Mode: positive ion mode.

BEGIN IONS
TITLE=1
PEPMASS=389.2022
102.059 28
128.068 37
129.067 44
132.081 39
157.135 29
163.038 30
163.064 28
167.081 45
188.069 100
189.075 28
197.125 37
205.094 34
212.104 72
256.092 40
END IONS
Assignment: Tentative composition C16H29N4O7+. This scan alone may not settle the call. Confidence 0.69. Retention time: 67 s.
Peak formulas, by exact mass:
256.092: C10H14N3O5+
197.125: C5H17N4O4+
188.069: C11H10NO2+
167.081: C8H11N2O2+
163.038: C9H7O3+
132.081: C9H10N+
129.067: C5H9N2O2+

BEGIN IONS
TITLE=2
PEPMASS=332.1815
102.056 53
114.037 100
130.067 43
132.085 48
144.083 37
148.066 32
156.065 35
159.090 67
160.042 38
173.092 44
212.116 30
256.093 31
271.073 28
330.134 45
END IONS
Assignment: Ion formula C14H26N3O6+; adduct and structure open. This scan alone may not settle the call. Retention time: 70 s.

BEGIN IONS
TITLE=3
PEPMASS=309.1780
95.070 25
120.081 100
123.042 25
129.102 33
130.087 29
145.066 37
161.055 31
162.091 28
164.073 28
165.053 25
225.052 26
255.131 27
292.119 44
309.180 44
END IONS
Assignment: Fragments with one fitting formula: 130.087 C6H12NO2+. No confident formula. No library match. Retention time: 72 s.

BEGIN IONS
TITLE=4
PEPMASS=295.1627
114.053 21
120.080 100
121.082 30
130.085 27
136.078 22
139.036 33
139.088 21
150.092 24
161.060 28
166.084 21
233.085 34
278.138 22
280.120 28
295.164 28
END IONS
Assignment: Tentative composition C15H23N2O4+. This scan alone may not settle the call. Confidence 0.73. Retention time: 74 s.
Peak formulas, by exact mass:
295.164: precursor
278.138: C15H20NO4+
161.060: C10H9O2+
139.088: C7H11N2O+
130.085: C6H12NO2+
120.080: C8H10N+

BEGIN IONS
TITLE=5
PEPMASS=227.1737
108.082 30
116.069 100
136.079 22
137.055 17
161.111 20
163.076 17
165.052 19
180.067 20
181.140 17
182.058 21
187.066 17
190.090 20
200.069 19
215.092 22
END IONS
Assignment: Fragments with one fitting formula: 116.069 C5H10NO2+. No confident formula. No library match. Retention time: 74 s.

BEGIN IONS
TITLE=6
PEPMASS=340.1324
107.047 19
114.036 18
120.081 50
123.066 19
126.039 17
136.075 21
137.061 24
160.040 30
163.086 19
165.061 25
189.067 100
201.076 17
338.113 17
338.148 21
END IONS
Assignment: Fragments with one fitting formula: 120.081 C8H10N+. No confident formula. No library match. Retention time: 75 s.

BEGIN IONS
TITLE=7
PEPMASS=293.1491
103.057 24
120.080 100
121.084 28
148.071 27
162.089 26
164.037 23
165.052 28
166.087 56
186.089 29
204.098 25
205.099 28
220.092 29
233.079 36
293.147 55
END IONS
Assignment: Tentative composition C15H21N2O4+. Retention time: 77 s.

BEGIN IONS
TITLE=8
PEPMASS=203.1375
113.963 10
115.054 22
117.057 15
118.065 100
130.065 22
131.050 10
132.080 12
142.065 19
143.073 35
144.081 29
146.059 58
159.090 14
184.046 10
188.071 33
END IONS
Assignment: Tentatively Ala-Leu, CC(C)CC(NC(=O)C(C)N)C(=O)O or a related isomer (C9H18N2O3, [M+H]+). Some main peaks are unassigned, so the spectrum may be mixed. Retention time: 80 s.

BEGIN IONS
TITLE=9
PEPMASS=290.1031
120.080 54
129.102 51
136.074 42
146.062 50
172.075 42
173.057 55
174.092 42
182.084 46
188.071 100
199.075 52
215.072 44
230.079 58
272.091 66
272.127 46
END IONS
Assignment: Tentative composition C15H16NO5+. Retention time: 94 s.

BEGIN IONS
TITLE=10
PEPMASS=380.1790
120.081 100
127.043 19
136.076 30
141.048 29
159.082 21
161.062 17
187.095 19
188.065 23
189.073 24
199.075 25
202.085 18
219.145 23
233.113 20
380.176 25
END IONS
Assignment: Tentative composition C16H27N3NaO6+. Another ion of the same compound would help confirm this. Confidence 0.71. Retention time: 96 s.
Peak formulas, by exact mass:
380.176: precursor
219.145: C11H20N2NaO+
199.075: C13H11O2+
189.073: C6H14NaO5+
187.095: C9H15O4+
136.076: C8H10NO+
120.081: C8H10N+

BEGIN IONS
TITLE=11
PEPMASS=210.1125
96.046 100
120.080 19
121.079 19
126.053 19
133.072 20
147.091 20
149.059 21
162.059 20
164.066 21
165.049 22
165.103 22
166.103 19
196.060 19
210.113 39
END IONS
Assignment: Tentative composition C11H16NO3+. This scan alone may not settle the call. Some main peaks are unassigned, so the spectrum may be mixed. Retention time: 100 s.

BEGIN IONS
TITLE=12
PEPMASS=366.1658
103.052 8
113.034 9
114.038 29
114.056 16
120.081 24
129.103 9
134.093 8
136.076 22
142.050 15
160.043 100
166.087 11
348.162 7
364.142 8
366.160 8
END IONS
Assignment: Fragments with one fitting formula: 120.081 C8H10N+, 114.056 C5H8NO2+. No confident formula. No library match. Retention time: 101 s.

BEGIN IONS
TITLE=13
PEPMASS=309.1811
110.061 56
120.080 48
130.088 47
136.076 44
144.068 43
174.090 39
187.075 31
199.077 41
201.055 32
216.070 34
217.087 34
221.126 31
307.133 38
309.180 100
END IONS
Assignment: Tentative composition C16H25N2O4+. Retention time: 104 s.

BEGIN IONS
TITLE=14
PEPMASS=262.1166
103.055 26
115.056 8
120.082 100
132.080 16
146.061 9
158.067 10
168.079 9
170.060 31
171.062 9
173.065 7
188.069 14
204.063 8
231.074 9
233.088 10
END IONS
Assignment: C13H16N3O3+; most likely C13H15N3O3 as [M+H]+. No structure assigned. This scan alone may not settle the call. Confidence 0.79. Retention time: 105 s.
Possible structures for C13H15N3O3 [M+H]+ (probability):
Glycyl-tryptophan, NCC(=O)NC(Cc1c[nH]c2ccccc12)C(=O)O: 32%
3-(1H-indol-3-yl)-2-(methylcarbamoylamino)propanoic acid, CNC(=O)NC(Cc1c[nH]c2ccccc12)C(=O)O: 8%
none of these: 60%
Peak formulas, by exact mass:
231.074: C12H11N2O3+
188.069: C11H10NO2+
170.060: C11H8NO+
146.061: C9H8NO+
132.080: C9H10N+
120.082: C8H10N+
103.055: C8H7+

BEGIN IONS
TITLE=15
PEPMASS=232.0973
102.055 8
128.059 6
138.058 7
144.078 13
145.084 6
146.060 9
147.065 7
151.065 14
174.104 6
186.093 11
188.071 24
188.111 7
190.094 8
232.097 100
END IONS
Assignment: Tentative composition C13H14NO3+. Retention time: 106 s.

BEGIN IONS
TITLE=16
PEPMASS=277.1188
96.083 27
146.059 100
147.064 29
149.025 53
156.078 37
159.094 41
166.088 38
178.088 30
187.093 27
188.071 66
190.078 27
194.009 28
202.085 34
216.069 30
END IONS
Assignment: C14H17N2O4+; most likely C14H16N2O4 as [M+H]+. No structure assigned. Retention time: 110 s.

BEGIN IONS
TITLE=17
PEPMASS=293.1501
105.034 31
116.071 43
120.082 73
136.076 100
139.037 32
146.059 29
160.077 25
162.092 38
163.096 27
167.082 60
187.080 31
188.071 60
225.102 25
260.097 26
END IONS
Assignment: Fragments with one fitting formula: 120.082 C8H10N+, 116.071 C5H10NO2+. Tentative formulas, best first: C15H21N2O4+ 0.24. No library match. Retention time: 117 s.

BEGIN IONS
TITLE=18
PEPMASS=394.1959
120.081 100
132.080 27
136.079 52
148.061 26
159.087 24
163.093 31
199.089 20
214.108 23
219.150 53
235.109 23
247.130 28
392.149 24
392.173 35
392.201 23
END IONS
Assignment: Fragments with one fitting formula: 120.081 C8H10N+. No confident formula. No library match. Retention time: 121 s.

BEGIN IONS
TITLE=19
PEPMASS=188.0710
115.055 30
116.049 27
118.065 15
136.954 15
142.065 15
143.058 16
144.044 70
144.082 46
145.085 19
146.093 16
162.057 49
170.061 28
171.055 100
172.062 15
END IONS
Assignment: Tentative composition C11H10NO2+. Some main peaks are unassigned, so the spectrum may be mixed. Retention time: 122 s.

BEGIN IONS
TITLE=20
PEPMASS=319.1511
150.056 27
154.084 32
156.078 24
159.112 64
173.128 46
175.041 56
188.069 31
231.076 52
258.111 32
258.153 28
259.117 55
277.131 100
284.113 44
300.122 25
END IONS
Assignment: Losses from the precursor: H2O + NH3 to 284.113. No confident formula. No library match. Retention time: 128 s.

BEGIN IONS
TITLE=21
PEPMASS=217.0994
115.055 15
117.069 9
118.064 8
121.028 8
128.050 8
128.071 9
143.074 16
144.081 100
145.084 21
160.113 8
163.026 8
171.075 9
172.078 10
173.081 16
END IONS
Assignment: Fragments with one fitting formula: 144.081 C10H10N+, 128.050 C9H6N+, 115.055 C9H7+. No confident formula. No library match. Retention time: 131 s.

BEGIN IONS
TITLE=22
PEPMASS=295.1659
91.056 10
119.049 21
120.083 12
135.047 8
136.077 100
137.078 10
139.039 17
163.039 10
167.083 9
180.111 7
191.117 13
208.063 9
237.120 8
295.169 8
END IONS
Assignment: Tentatively H-Tyr-Leu-OH, CC(C)CC(NC(=O)C(N)Cc1ccc(O)cc1)C(=O)O or a related isomer (C15H22N2O4, [M+H]+). Likely class: Carboxylic acids and derivatives. Confidence 0.58. Retention time: 132 s.
Peak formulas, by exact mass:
191.117: C11H15N2O+
163.039: C9H7O3+
139.039: C7H7O3+
136.077: C8H10NO+
119.049: C8H7O+

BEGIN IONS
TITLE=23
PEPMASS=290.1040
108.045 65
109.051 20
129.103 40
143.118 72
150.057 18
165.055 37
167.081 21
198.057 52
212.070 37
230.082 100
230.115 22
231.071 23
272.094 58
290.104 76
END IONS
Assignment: Losses from the precursor: H2O to 272.094, C2H4O2 to 230.082. Fragments with one fitting formula: 143.118 C7H15N2O+, 129.103 C6H13N2O+. No confident formula. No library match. Retention time: 132 s.

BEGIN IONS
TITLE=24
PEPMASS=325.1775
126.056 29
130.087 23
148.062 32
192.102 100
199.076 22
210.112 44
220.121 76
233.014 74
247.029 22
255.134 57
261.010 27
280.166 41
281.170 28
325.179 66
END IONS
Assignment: Fragments with one fitting formula: 130.087 C6H12NO2+, 126.056 C6H8NO2+. No confident formula. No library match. Retention time: 135 s.

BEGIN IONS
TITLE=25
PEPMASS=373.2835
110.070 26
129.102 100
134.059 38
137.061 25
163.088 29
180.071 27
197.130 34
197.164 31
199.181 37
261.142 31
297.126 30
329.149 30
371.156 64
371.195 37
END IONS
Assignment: Tentative composition C18H37N4O4+. This scan alone may not settle the call. Retention time: 136 s.

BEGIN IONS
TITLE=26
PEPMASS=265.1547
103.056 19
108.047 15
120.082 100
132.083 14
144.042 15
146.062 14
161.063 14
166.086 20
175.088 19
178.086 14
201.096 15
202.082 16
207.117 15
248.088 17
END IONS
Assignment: Tentative composition C14H21N2O3+. Retention time: 140 s.

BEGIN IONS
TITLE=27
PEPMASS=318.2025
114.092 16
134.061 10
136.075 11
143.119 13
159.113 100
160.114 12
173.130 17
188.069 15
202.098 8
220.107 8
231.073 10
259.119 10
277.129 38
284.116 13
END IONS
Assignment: C14H28N3O5+; most likely C14H27N3O5 as [M+H]+. No structure assigned. This scan alone may not settle the call. Confidence 0.71. Retention time: 140 s.
Possible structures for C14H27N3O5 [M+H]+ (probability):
Val-Ser-Ile, CCC(C)C(NC(=O)C(CO)NC(=O)C(N)C(C)C)C(=O)O: 4%
Ser-Val-Ile, CCC(C)C(NC(=O)C(NC(=O)C(N)CO)C(C)C)C(=O)O: 3%
Ser-Val-Leu, CC(C)CC(NC(=O)C(NC(=O)C(N)CO)C(C)C)C(=O)O: 3%
none of these: 90%
Peak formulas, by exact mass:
220.107: C11H14N3O2+
202.098: C11H12N3O+
159.113: C7H15N2O2+
136.075: C8H10NO+
134.061: C8H8NO+
114.092: C6H12NO+

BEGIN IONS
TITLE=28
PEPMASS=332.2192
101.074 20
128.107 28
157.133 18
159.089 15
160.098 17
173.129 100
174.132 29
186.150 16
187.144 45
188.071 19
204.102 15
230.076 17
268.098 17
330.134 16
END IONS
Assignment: C15H30N3O5+; most likely C15H29N3O5 as [M+H]+. No structure assigned. This scan alone may not settle the call. Confidence 0.83. Retention time: 144 s.
Peak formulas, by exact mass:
204.102: C12H14NO2+
187.144: C9H19N2O2+
173.129: C8H17N2O2+
157.133: C8H17N2O+
128.107: C7H14NO+

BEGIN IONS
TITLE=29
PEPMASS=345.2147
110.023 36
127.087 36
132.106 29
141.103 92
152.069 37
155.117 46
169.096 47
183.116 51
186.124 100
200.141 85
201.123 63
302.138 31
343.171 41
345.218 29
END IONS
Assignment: C15H29N4O5+; most likely C15H28N4O5 as [M+H]+. No structure assigned. This scan alone may not settle the call. Confidence 0.83. Retention time: 147 s.
Possible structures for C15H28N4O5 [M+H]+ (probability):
Asn-Val-Leu, CC(C)CC(NC(=O)C(NC(=O)C(N)CC(N)=O)C(C)C)C(=O)O: 15%
Asn-Val-Ile, CCC(C)C(NC(=O)C(NC(=O)C(N)CC(N)=O)C(C)C)C(=O)O: 4%
none of these: 81%
Peak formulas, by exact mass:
201.123: C9H17N2O3+
186.124: C8H16N3O2+
169.096: C8H13N2O2+
155.117: C8H15N2O+
152.069: C8H10NO2+
141.103: C7H13N2O+
127.087: C6H11N2O+
110.023: C5H4NO2+

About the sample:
Organisms in the study include: Homo sapiens, Rattus norvegicus
Mass spectrometer: maXis
Preparation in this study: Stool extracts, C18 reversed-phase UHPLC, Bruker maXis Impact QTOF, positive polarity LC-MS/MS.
Material: stool
Method: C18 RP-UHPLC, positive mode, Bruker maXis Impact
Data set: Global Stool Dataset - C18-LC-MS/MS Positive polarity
